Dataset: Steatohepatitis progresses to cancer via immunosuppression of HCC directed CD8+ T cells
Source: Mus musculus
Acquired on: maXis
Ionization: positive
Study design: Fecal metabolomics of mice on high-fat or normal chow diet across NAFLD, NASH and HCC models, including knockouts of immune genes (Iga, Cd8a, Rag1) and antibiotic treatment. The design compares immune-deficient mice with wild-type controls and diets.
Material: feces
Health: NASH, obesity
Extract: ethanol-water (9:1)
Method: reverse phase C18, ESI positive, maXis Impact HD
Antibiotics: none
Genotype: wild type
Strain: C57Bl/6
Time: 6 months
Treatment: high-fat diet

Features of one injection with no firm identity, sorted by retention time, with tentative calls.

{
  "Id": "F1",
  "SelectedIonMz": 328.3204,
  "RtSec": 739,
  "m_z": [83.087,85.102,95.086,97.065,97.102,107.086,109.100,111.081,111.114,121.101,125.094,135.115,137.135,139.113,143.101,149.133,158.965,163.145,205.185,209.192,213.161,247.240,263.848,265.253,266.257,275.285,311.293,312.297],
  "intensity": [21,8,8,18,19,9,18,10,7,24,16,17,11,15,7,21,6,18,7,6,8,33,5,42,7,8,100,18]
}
A weak lead: FA 18:1 ethyl ester, C20H38O2, [M+NH4]+. Estimated probability 0.66.
Peaks: 95.086 C7H11+; 97.065 C6H9O+; 97.102 C7H13+; 107.086 C8H11+; 109.100 C8H13+; 111.081 C7H11O+; 121.101 C9H13+; 135.115 C10H15+; 149.133 C11H17+; 247.240 C18H31+; 265.253 C18H33O+; 311.293 C20H39O2+

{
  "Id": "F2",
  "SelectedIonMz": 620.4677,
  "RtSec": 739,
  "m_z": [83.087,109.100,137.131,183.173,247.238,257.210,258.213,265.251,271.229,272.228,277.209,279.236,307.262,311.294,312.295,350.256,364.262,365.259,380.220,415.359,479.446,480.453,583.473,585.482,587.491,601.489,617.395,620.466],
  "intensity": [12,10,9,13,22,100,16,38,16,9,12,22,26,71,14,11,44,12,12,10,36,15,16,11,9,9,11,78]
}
C33H67NO7P+; most likely C33H66NO7P as [M+H]+. No structure assigned. Class: Glycerophospholipids. Estimated probability 0.90.
Peaks: 109.100 C8H13+; 137.131 C10H17+; 183.173 C12H23O+; 257.210 C15H29O3+; 265.251 C18H33O+; 307.262 C20H35O2+; 311.294 C20H39O2+; 364.262 C18H39NO4P+; 380.220 C17H35NO6P+; 479.446 C31H59O3+; 620.466 C33H67NO7P+ (precursor)

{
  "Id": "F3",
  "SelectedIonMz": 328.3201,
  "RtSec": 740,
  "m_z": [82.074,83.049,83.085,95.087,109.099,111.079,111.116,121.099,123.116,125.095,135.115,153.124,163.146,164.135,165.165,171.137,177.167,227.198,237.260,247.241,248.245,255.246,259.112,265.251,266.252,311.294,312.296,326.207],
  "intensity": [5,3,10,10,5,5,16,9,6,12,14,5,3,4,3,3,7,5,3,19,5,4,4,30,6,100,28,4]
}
A weak lead: FA 18:1 ethyl ester, C20H38O2, [M+NH4]+. Estimated probability 0.67.
Peaks: 83.085 C6H11+; 111.079 C7H11O+; 111.116 C8H15+; 123.116 C9H15+; 125.095 C8H13O+; 135.115 C10H15+; 227.198 C14H27O2+; 247.241 C18H31+; 265.251 C18H33O+; 311.294 C20H39O2+
